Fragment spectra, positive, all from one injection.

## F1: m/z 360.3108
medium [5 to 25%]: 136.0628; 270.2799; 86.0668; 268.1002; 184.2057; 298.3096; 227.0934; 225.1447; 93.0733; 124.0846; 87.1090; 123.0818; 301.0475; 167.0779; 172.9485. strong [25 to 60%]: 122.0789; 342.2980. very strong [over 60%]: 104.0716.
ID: Best ion formula, uncertain: C20H42NO4+. Retention time: 6.0 min.

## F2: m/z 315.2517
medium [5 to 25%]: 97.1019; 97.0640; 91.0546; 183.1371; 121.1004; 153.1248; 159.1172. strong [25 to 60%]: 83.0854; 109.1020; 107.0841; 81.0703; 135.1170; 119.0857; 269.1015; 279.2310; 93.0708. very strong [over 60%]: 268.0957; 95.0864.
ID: Ion C18H35O4+, likely [M+H]+ of C18H34O4; structure open. Retention time: 6.2 min.

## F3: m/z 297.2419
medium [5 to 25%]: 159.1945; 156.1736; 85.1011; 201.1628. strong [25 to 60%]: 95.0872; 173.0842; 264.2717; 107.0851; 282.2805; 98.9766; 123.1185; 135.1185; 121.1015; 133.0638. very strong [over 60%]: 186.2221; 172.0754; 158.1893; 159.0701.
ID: Best ion formula, uncertain: C18H33O3+. Much of the strong signal is not assigned to this ion. Retention time: 6.2 min.

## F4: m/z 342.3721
weak [up to 5%]: 83.0859 [C6H11+]; 184.2068; 81.0704 [C6H9+]; 326.2464; 300.1061; 86.0608; 69.0699 [C5H9+]; 200.1987; 282.2794; 203.2224; 187.2281; 79.0582; 323.2237; 125.0962. medium [5 to 25%]: 186.2218 [C12H28N+]; 340.3569; 155.1428 [C10H19O+]. very strong [over 60%]: 342.3718 [precursor].
ID: Ion C22H48NO+, likely [M]+ of C22H48NO; structure open. Retention time: 5.9 min.
Ranked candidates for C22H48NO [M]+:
- CCCCCCCCCC[N+](C)(C)CCCCCCCCCCO (in silico): 0.20
- not listed: 0.80

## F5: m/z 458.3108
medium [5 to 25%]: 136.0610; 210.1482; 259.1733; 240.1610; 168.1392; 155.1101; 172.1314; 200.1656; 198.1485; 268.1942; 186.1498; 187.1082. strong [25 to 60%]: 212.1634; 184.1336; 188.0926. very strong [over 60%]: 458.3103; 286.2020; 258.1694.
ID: No annotation. Retention time: 5.9 min.

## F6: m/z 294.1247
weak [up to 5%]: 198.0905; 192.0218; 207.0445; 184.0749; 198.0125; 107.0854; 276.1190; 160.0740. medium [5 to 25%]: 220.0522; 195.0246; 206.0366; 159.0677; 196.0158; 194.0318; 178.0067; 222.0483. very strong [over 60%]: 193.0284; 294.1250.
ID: Probably not a sample metabolite as such: calcium adduct ion, CaC12H27O3Cl+. Retention time: 5.9 min.

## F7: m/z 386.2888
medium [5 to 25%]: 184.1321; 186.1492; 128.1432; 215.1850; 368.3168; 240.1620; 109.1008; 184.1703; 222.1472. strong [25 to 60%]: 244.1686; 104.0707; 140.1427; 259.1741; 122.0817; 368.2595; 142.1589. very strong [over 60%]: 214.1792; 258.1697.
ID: Ranked ion formulas (unconfirmed): C21H40NO5+ 0.67. Under C21H40NO5+: fragments: 258.1697 C13H24NO4+, 214.1792 C12H24NO2+, 186.1492 C10H20NO2+, 184.1703 C11H22NO+, 184.1321 C10H18NO2+, 109.1008 C8H13+. Retention time: 6.3 min.

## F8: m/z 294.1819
weak [up to 5%]: 136.0615; 211.0966; 130.0659; 195.0990; 226.1223 [C15H16NO+ loss of C5H8]. medium [5 to 25%]: 210.0923; 172.0749 [C11H10NO+]; 198.0886; 160.0727; 225.1126; 185.0827; 186.0903 [C12H12NO+]; 294.1858 [precursor]; 212.1052 [C14H14NO+ loss of C6H10]; 183.0667; 107.0477 [C7H7O+]. strong [25 to 60%]: 184.0737. very strong [over 60%]: 159.0675 [C10H9NO+•].
ID: Best ion formula, uncertain: C20H24NO+. A better scan would help confirm this. Retention time: 6.3 min.

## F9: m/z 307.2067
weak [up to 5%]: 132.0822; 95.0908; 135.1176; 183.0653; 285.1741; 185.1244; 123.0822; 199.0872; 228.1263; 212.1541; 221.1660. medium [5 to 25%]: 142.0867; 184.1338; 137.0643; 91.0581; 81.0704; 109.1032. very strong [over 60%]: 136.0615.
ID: Low-mass fragments fit 81.0704 C6H9+. Retention time: 6.1 min.

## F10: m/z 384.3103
medium [5 to 25%]: 368.3195; 136.0606 [C4H10NO4+]; 366.2993 [C22H40NO3+ loss of H2O]; 366.2457; 161.1299; 123.1203; 260.1622; 205.0806; 129.0669; 199.0652; 244.1629; 268.1240; 107.0863; 202.1755; 228.1477. strong [25 to 60%]: 368.2572. very strong [over 60%]: 104.0707 [C4H10NO2+]; 122.0809 [C4H12NO3+].
ID: Best ion formula, uncertain: C22H42NO4+. Retention time: 6.1 min.
Ranked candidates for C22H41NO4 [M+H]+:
- [bis(2-hydroxyethyl)amino] (9Z,12Z)-octadeca-9,12-dienoate, CCCCCC=CCC=CCCCCCCCC(=O)ON(CCO)CCO: 0.10
- not listed: 0.90

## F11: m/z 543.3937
medium [5 to 25%]: 270.1840 [C18H24NO+]; 273.2029; 271.1868. very strong [over 60%]: 272.1999 [C18H26NO+].
ID: Best ion formula, uncertain: C36H51N2O2+. Retention time: 6.3 min.

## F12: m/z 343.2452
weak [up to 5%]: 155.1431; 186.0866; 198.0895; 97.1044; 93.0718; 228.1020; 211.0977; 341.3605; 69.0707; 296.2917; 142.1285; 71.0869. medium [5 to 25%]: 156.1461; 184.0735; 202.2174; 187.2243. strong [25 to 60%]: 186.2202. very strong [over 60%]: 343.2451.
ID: Low-mass fragments fit 69.0707 C5H9+. Retention time: 6.1 min.

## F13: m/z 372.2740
medium [5 to 25%]: 268.2614 [C17H34NO+]; 126.1260; 154.1213 [C9H16NO+]; 184.1342; 186.1527; 166.1225 [C10H16NO+]; 259.1709; 170.1526 [C10H20NO+]; 201.1689; 128.1427 [C8H18N+]; 155.1051 [C9H15O2+]; 152.1479; 136.0603 [C4H10NO4+]; 281.1734; 158.0790. strong [25 to 60%]: 372.2746 [precursor]. very strong [over 60%]: 258.1703 [C13H24NO4+]; 200.1637 [C11H22NO2+].
ID: Best ion formula, uncertain: C20H38NO5+. Retention time: 5.9 min.

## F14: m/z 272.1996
weak [up to 5%]: 160.0719; 173.0806; 185.0797; 186.0881; 184.0745; 270.1842. medium [5 to 25%]: 159.0674 [C10H9NO+•]; 172.0745 [C11H10NO+]. very strong [over 60%]: 272.1994 [precursor].
ID: Likely 2-Nonylquinolin-4(1h)-One, CCCCCCCCCc1cc(=O)c2ccccc2[nH]1 or a close isomer (C18H25NO, [M+H]+). Class: Quinolines and derivatives. Retention time: 6.2 min.
Ranked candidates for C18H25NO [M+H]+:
- 2-Nonylquinolin-4(1h)-One, CCCCCCCCCc1cc(=O)c2ccccc2[nH]1: 0.33
- 3-methyl-2-octyl-1H-quinolin-4-one, CCCCCCCCc1[nH]c2ccccc2c(=O)c1C: 0.04
- not listed: 0.63

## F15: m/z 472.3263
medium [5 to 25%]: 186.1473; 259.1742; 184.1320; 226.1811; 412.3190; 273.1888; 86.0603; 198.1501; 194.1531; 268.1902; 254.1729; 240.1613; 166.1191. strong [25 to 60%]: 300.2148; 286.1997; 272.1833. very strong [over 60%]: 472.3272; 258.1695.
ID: Low-mass fragments fit 86.0603 C4H8NO+. Retention time: 6.2 min.

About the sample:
Organism or sample type: Pseudomonas aeruginosa
Instrument: impact
Run details: porcine gastric mucin % w/v: 0.5; time: 72 h; setting: static 24-well plate, 37 C; medium: Soothill artificial sputum medium; strain: PAO1
Title: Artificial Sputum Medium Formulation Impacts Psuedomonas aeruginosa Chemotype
Tags: artificial sputum medium, ASM, Biofilm
